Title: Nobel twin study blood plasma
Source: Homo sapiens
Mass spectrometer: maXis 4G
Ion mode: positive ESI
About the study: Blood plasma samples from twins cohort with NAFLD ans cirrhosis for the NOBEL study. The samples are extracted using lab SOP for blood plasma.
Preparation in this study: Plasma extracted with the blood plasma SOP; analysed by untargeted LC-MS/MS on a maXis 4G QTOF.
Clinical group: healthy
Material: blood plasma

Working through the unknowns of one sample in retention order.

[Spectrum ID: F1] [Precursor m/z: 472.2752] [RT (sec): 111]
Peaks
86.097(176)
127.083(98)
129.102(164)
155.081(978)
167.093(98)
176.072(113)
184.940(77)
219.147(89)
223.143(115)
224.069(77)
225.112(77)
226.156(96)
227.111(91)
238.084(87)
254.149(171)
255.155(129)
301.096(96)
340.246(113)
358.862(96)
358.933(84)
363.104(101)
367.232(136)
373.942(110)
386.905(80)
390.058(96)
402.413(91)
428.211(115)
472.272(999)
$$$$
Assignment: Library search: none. No formula scored well. Small ions: 155.081 C7H11N2O2+, 129.102 C6H13N2O+.

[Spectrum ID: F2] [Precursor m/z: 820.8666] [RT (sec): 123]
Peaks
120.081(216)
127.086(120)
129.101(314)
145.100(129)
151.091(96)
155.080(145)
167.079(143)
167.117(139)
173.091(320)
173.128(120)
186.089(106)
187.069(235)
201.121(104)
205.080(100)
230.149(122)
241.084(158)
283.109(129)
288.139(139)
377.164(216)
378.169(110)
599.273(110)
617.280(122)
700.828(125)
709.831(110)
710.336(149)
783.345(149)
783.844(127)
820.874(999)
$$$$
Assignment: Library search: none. No formula scored well. Small ions: 173.128 C8H17N2O2+, 173.091 C7H13N2O3+, 155.080 C7H11N2O2+, 127.086 C6H11N2O+, 120.081 C8H10N+. Commonly read as 120.081 (phenylalanine immonium), though other structures fit.

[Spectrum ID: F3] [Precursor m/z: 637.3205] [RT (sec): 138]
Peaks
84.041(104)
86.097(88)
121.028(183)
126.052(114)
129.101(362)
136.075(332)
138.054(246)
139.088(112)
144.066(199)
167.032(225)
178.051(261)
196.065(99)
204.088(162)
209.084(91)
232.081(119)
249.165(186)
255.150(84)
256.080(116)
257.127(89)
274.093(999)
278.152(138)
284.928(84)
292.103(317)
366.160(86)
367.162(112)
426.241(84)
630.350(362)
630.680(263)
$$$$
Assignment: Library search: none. No formula scored well. Small ions: 138.054 C7H8NO2+, 136.075 C8H10NO+, 129.101 C6H13N2O+. Commonly read as 136.075 (tyrosine immonium), though other structures fit.

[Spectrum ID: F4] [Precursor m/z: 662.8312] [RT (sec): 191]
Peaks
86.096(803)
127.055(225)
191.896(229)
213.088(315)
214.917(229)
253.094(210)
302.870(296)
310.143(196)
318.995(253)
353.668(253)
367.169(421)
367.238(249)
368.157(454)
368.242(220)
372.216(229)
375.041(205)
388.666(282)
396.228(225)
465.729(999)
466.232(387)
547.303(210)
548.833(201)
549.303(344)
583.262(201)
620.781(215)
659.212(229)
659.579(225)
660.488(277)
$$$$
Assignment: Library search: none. No formula scored well. Small ions: 86.096 C5H12N+. Commonly read as 86.096 (leucine or isoleucine immonium), though other structures fit.

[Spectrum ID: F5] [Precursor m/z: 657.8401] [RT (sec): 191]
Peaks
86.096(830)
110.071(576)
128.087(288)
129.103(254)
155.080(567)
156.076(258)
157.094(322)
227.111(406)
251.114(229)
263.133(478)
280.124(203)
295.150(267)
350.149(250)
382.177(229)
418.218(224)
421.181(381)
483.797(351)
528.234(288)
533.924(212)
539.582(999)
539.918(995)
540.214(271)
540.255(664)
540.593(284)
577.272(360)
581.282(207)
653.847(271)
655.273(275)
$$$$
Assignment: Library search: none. No formula scored well. Small ions: 156.076 C6H10N3O2+, 110.071 C5H8N3+, 86.096 C5H12N+. Commonly read as 110.071 (histidine immonium), 86.096 (leucine or isoleucine immonium), though other structures fit.

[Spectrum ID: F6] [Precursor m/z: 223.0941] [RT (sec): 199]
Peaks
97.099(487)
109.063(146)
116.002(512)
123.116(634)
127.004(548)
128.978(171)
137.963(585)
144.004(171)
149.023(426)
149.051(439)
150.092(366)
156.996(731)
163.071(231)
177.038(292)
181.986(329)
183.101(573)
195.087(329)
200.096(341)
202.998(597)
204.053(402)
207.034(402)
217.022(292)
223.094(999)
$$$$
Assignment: Best ion formula, uncertain: C10H16NaO4+. Another ion of the same compound would help confirm this. Some main peaks are unassigned, so the spectrum may be mixed.

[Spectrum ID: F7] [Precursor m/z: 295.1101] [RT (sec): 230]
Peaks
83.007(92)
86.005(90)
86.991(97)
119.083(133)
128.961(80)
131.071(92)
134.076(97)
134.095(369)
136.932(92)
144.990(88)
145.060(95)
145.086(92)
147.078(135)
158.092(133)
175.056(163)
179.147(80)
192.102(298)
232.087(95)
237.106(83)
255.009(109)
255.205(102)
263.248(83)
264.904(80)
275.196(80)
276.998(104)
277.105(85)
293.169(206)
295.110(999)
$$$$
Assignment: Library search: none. No formula scored well. Small ions: 145.060 C5H9N2O3+.

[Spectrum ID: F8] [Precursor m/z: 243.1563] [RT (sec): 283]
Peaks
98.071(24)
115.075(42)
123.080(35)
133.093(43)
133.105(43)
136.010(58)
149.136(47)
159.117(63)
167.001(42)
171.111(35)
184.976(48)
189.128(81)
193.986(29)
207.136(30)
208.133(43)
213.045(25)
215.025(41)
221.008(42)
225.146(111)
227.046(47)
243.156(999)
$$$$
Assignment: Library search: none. No formula scored well. Small ions: 98.071 C4H8N3+.

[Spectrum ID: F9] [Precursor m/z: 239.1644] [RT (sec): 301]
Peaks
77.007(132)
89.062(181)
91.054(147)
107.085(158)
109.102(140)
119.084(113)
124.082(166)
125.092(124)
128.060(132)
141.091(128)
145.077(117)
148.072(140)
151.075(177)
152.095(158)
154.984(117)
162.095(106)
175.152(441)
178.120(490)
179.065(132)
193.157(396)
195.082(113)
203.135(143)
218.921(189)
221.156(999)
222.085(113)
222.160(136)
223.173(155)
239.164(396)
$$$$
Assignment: Fragment formulas: 151.075 C9H11O2+, 141.091 C8H13O2+, 119.084 C9H11+, 107.085 C8H11+, 91.054 C7H7+. C14H23O3+; most likely C14H22O3 as [M+H]+. No structure assigned.

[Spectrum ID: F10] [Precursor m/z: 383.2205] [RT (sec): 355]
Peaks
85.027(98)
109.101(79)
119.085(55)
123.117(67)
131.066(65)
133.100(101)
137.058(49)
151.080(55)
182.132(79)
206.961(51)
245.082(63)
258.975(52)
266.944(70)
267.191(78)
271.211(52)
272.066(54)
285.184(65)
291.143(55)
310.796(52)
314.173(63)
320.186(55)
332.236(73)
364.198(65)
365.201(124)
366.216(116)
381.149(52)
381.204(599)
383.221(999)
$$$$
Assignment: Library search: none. No formula scored well. Small ions: 119.085 C9H11+, 109.101 C8H13+.

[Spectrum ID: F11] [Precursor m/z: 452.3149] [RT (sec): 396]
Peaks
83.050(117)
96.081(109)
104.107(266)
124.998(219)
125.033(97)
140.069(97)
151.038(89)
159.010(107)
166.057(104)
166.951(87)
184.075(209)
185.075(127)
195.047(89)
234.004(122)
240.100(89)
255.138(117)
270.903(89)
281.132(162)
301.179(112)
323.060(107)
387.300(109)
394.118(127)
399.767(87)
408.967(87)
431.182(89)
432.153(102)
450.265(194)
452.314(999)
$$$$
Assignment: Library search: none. No formula scored well. Small ions: 151.038 C8H7O3+, 96.081 C6H10N+.

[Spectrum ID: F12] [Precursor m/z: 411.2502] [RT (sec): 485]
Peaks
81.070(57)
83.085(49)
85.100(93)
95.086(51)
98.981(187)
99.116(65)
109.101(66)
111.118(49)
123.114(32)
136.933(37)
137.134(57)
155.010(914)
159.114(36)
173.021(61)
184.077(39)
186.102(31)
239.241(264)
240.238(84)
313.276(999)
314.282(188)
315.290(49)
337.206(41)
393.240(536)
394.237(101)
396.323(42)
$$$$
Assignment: Best ion formula, uncertain: C19H40O7P+. Another ion of the same compound would help confirm this.

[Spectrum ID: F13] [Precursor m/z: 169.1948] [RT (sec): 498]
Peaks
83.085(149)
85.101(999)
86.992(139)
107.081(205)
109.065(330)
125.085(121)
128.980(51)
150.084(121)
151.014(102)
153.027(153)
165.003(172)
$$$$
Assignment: Assigned ions: 85.101 C6H13+, 83.085 C6H11+. Best ion formula, uncertain: C12H25+.

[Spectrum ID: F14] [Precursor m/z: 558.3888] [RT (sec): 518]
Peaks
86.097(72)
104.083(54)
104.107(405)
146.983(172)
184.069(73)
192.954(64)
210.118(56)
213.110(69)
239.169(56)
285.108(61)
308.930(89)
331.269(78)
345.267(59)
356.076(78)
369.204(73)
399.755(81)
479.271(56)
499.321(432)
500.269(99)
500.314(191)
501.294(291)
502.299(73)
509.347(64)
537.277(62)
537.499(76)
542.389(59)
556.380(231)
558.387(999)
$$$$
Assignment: Peaks explained: 146.983 C4H4O4P+, 104.107 C5H14NO+, 86.097 C5H12N+. The ion is C28H58NNaO6P+.

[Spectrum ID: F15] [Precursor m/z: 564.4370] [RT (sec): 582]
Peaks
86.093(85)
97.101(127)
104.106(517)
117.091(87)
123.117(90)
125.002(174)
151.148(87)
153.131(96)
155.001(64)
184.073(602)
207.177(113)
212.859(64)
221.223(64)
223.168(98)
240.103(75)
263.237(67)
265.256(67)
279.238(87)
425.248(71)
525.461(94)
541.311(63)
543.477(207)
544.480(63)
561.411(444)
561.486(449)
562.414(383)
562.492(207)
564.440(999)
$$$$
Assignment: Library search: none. No formula scored well. Small ions: 151.148 C11H19+, 97.101 C7H13+.
